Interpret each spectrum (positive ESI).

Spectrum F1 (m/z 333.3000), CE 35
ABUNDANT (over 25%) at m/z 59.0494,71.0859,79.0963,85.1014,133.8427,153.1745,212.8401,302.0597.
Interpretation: Ion formula probably C19H41O4+. Some main peaks are unassigned, so the spectrum may be mixed. Observed at 21.1 min.

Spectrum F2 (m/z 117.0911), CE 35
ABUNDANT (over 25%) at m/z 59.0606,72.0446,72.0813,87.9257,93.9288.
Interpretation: Ion C6H13O2+, likely [M+H]+ of C6H12O2; structure open. Some main peaks are unassigned, so the spectrum may be mixed. Observed at 21.0 min.

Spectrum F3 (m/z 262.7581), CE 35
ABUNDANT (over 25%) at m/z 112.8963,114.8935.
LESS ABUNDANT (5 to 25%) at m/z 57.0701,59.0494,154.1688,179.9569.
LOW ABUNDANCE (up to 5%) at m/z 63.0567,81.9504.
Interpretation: Reads as inorganic or metal-containing ion. A better scan would help confirm this. (p = 0.78) The spectrum may be mixed. Observed at 21.0 min.

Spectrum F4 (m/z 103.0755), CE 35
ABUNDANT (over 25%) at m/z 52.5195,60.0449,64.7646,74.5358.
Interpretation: Composition C5H11O2+; not identified further. A better scan would help confirm this. Some main peaks are unassigned, so the spectrum may be mixed. Observed at 21.1 min.

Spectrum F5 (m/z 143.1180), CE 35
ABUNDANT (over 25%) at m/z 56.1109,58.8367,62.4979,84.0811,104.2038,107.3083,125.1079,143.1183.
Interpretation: Ion C7H15N2O+, likely [M+H]+ of C7H14N2O; structure open. Observed at 21.1 min.

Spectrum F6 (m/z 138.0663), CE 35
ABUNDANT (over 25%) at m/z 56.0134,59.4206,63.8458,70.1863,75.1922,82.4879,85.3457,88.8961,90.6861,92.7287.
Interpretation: Composition C6H8N3O+; not identified further. A better scan would help confirm this. Some main peaks are unassigned, so the spectrum may be mixed. Observed at 21.1 min.

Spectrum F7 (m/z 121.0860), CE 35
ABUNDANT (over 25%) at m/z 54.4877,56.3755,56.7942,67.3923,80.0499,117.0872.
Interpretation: Composition C5H13O3+; not identified further. A better scan would help confirm this. Some main peaks are unassigned, so the spectrum may be mixed. Observed at 21.0 min.

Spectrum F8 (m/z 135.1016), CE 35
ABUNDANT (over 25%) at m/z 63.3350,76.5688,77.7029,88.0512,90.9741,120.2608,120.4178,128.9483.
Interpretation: Ion formula probably C6H15O3+. Some main peaks are unassigned, so the spectrum may be mixed. Observed at 21.0 min.

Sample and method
Organism or sample type: Vibrio cholerae
Instrument: Thermo Fusion Orbitrap
Study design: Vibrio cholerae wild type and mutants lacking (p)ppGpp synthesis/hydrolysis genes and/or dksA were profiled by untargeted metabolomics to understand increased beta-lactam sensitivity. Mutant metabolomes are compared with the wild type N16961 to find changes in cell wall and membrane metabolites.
Material: bacterial cells
Strain: N16961 background
Method: hilic pos
Sample: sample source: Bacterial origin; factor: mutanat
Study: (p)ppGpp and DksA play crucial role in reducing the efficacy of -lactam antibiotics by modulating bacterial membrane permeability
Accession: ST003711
